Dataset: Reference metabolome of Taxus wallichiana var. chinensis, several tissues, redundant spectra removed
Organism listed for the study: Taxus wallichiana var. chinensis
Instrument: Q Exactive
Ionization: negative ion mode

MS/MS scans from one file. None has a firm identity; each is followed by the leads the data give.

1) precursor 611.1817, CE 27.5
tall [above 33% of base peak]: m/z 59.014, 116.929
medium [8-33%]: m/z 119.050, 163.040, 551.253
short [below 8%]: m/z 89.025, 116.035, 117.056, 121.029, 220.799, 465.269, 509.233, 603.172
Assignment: Fragments with one fitting formula: 119.050 C8H7O-, 59.014 C2H3O2-. No formula scored well. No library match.

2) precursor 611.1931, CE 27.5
tall [above 33% of base peak]: m/z 109.029 [C6H5O2-], 139.040 [C7H7O3-], 177.019 [C9H5O4-], 179.035 [C9H7O4-], 611.193 [C35H31O10- (precursor)]
medium [8-33%]: m/z 111.045 [C6H7O2-], 125.024 [C6H5O3-], 137.025 [C7H5O3-], 138.033 [C7H6O3-•], 164.012, 319.082 [C16H15O7-], 385.070, 443.150 [C27H23O6-], 583.200
Assignment: Likely formula C35H32O10 ([M-H]-, ion C35H31O10-).

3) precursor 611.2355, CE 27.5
tall [above 33% of base peak]: m/z 167.035 [C8H7O4-], 329.088 [C14H17O9-]
medium [8-33%]: m/z 191.035 [C10H7O4-], 209.046 [C10H9O5-]
short [below 8%]: m/z 123.045 [C7H7O2-], 125.024, 181.050, 237.149 [C14H21O3-], 281.140 [C15H21O5-]
Assignment: Ion formula probably C29H39O14-.
